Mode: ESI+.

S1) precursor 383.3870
> 95.0854 20 = C7H11+
> 97.0646 10 = C6H9O+
> 97.1011 23 = C7H13+
> 101.0596 11 = C5H9O2+
> 103.0753 43 = C5H11O2+
> 107.0855 11 = C8H11+
> 109.1011 14 = C8H13+
> 111.1169 10 = C8H15+
> 117.0911 19 = C6H13O2+
> 121.1012 18 = C9H13+
> 125.0962 18 = C8H13O+
> 135.1169 22 = C10H15+
> 139.1119 24 = C9H15O+
> 145.1225 10 = C8H17O2+
> 149.1327 21 = C11H17+
> 153.1276 18 = C10H17O+
> 163.1484 16 = C12H19+
> 167.1432 12 = C11H19O+
> 177.1637 11 = C13H21+
> 187.1695 13 = C11H23O2+ loss of C14H28
> 201.1852 14 = C12H25O2+ loss of C13H26
> 215.2008 15 = C13H27O2+ loss of C12H24
> 229.2165 14 = C14H29O2+ loss of C11H22
> 243.2322 14 = C15H31O2+ loss of C10H20
> 257.2479 11 = C16H33O2+ loss of C9H18
> 271.2633 12 = C17H35O2+ loss of C8H16
> 327.0784 100
> 383.3885 100 = precursor
ID: Likely formula C25H50O2 ([M+H]+, ion C25H51O2+). Likely class: Fatty Acyls. RT = 3589 s.
Candidates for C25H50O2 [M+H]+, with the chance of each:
Methyl tetracosanoate, CCCCCCCCCCCCCCCCCCCCCCCC(=O)OC 38%
something else 62%

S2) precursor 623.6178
> 273.9020 5
> 281.2950 47 = C18H37N2+
> 282.2790 74 = C18H36NO+
> 289.0079 6
> 296.2918 7
> 299.3058 95 = C18H39N2O+
> 300.3083 9
> 309.3274 47 = C20H41N2+
> 310.3104 82 = C20H40NO+
> 327.3372 100 = C20H43N2O+
> 328.3387 7
> 484.8542 6
> 565.5663 41 = C36H73N2O2+ loss of C2H6N2
ID: Best ion formula, uncertain: C38H79N4O2+. This scan alone may not settle the call. RT = 3617 s.
Candidates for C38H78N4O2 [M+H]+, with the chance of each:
CCCCCCCCCCCCCCCC(=O)NCCNCCNCCNC(=O)CCCCCCCCCCCCCCC 27%
something else 73%

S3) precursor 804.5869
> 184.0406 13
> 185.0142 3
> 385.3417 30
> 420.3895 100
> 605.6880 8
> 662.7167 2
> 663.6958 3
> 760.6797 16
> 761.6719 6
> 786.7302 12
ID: Composition C47H83NO7P+; not identified further. Likely class: Glycerophospholipids. This scan alone may not settle the call. RT = 3629 s

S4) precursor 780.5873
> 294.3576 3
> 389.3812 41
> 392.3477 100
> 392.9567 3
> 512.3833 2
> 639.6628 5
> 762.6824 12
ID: Best ion formula, uncertain: C45H83NO7P+. RT = 3633 s

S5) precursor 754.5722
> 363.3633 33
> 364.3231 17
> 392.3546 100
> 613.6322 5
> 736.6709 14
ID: Composition C43H81NO7P+; not identified further. This scan alone may not settle the call. RT = 3574 s

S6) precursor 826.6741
> 184.0250 28 = C7H6NO5+
> 185.0146 6
> 186.0919 2
> 221.9515 4
> 442.3752 6
> 487.4091 2
> 505.3983 3
> 627.6459 56 = C44H83O+ loss of C4H9NO8
> 641.7460 3
> 643.7154 3
> 685.6875 21 = C47H89O2+ loss of CH3NO7
> 703.7033 10
> 725.6194 8
> 766.5690 6
> 767.6777 28 = C47H91O7+ loss of CHNO2
> 782.7768 2
> 783.6276 100
> 808.7904 8
ID: Best ion formula, uncertain: C48H92NO9+. This scan alone may not settle the call. RT = 3626 s

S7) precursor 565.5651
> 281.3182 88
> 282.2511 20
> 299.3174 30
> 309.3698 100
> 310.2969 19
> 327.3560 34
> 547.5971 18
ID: Composition C36H73N2O2+; not identified further. This scan alone may not settle the call. Much of the strong signal is not assigned to this ion. RT = 3617 s

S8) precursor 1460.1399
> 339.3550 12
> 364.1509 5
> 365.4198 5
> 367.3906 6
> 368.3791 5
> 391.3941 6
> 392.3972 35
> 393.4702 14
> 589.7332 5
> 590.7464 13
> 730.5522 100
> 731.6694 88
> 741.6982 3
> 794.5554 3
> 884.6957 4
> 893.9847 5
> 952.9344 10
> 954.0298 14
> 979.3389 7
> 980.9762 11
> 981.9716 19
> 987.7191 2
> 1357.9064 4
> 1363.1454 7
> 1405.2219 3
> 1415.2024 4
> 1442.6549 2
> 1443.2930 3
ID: Best ion formula, uncertain: C82H161N2O14P2+. Another ion of the same compound would help confirm this. Much of the strong signal is not assigned to this ion. RT = 3631 s

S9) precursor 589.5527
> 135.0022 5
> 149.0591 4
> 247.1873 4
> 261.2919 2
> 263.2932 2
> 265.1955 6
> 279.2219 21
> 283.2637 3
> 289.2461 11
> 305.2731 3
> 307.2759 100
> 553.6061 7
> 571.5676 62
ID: Composition C39H73O3+; not identified further. This scan alone may not settle the call. RT = 3634 s

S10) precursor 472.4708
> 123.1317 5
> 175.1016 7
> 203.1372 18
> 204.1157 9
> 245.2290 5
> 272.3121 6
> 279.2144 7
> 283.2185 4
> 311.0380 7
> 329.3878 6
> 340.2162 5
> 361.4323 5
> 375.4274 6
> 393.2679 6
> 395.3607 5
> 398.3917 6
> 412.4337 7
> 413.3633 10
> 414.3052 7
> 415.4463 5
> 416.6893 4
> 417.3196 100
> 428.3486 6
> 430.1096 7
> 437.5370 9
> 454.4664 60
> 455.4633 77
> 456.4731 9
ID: Best ion formula, uncertain: C29H62NO3+. This scan alone may not settle the call. RT = 3593 s

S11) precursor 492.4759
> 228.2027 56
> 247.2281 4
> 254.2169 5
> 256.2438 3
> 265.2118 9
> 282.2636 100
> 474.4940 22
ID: Composition C32H62NO2+; not identified further. This scan alone may not settle the call. Much of the strong signal is not assigned to this ion. RT = 3595 s

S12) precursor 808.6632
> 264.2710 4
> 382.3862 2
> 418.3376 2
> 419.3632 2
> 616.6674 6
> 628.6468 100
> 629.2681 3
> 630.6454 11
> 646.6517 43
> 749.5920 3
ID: Composition C48H90NO8+; not identified further. This scan alone may not settle the call. RT = 3625 s

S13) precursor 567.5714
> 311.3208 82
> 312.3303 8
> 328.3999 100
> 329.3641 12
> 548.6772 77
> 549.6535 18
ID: Composition C36H73N2O2+; not identified further. The selected precursor is its M+2 isotope peak. RT = 3619 s

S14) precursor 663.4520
> 439.2036 13 = C26H32O4P+
> 495.2661 100 = C30H40O4P+ loss of C12H24
> 551.3287 75 = C34H48O4P+ loss of C8H16
> 607.3912 22 = C38H56O4P+ loss of C4H8
ID: [M+H]+ of C42H63O4P; probably Tris(2,4-di-tert-butylphenyl)phosphate, CC(C)(C)c1ccc(OP(=O)(Oc2ccc(C(C)(C)C)cc2C(C)(C)C)Oc2ccc(C(C)(C)C)cc2C(C)(C)C)c(C(C)(C)C)c1 or a near isomer. RT = 3583 s.
Candidates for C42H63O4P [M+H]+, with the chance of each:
Tris(2,4-di-tert-butylphenyl)phosphate, CC(C)(C)c1ccc(OP(=O)(Oc2ccc(C(C)(C)C)cc2C(C)(C)C)Oc2ccc(C(C)(C)C)cc2C(C)(C)C)c(C(C)(C)C)c1 40%
tris(3,5-ditert-butylphenyl) phosphate, CC(C)(C)c1cc(OP(=O)(Oc2cc(C(C)(C)C)cc(C(C)(C)C)c2)Oc2cc(C(C)(C)C)cc(C(C)(C)C)c2)cc(C(C)(C)C)c1 4%
something else 56%

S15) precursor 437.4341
> 95.0854 63 = C7H11+
> 97.1010 42 = C7H13+
> 103.0752 14 = C5H11O2+
> 109.1011 48 = C8H13+
> 111.0805 6 = C7H11O+
> 111.1168 24 = C8H15+
> 117.0911 6 = C6H13O2+
> 121.1012 12 = C9H13+
> 123.1168 27 = C9H15+
> 125.0961 9 = C8H13O+
> 125.1325 8 = C9H17+
> 135.1169 15 = C10H15+
> 137.1326 13 = C10H17+
> 139.1119 14 = C9H15O+
> 149.1326 15 = C11H17+
> 153.1275 12 = C10H17O+
> 163.1484 10 = C12H19+
> 167.1433 9 = C11H19O+
> 177.1640 7 = C13H21+
> 181.1589 6 = C12H21O+
> 215.2008 6 = C13H27O2+
> 229.2164 6 = C14H29O2+
> 243.2326 6 = C15H31O2+ loss of C14H26
> 257.2477 6 = C16H33O2+ loss of C13H24
> 271.2632 6 = C17H35O2+ loss of C12H22
> 383.3888 100 = C25H51O2+ loss of C4H6
> 384.3918 10
> 437.4349 68 = precursor
ID: Best ion formula, uncertain: C29H57O2+. Another ion of the same compound would help confirm this. RT = 3585 s

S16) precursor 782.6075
> 95.0855 3
> 121.1012 3
> 146.9821 70
> 164.0086 6
> 184.0736 74 = C5H15NO4P+
> 363.2903 3
> 364.2892 4
> 365.2692 3
> 389.3055 19 = C25H41O3+
> 390.3092 35
> 391.3129 25
> 392.3241 9
> 393.3027 6
> 393.3250 7
> 394.2990 4
> 417.3368 9 = C27H45O3+
> 418.3405 19
> 419.3435 17
> 577.4993 17
> 577.5738 19 = C42H73+
> 599.4967 60
> 599.5808 5
> 600.4995 6
> 619.5667 4
> 641.5897 11 = C43H77O3+ loss of C2H8NO4P
> 723.5309 100 = C42H76O7P+ loss of C3H9N
> 724.5382 10 = C42H77O7P+•
> 739.5245 3
ID: Best ion formula, uncertain: C45H85NO7P+. This scan alone may not settle the call. RT = 3600 s

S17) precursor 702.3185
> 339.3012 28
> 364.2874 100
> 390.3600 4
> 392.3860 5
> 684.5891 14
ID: Formula candidates: C31H54NNaO13P+, score 0.44. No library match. RT = 3578 s

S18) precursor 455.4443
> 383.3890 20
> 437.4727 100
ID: Best ion formula, uncertain: C29H59O3+. This scan alone may not settle the call. Much of the strong signal is not assigned to this ion. RT = 3588 s

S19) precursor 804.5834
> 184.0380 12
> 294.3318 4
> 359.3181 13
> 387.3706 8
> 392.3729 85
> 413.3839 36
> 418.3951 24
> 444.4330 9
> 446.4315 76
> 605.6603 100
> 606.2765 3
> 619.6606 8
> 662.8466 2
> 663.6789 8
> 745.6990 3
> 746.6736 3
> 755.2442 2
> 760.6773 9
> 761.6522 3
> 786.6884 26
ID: Best ion formula, uncertain: C47H83NO7P+. This scan alone may not settle the call. Much of the strong signal is not assigned to this ion. RT = 3568 s

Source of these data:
Organism: Homo sapiens
MS platform: LTQ Orbitrap Velos
Run details: method: lipidomics, positive mode; treatment: MERS-CoV delta35 mutant infection; material: Calu-3 2B4 cells; time: 12 hours
Data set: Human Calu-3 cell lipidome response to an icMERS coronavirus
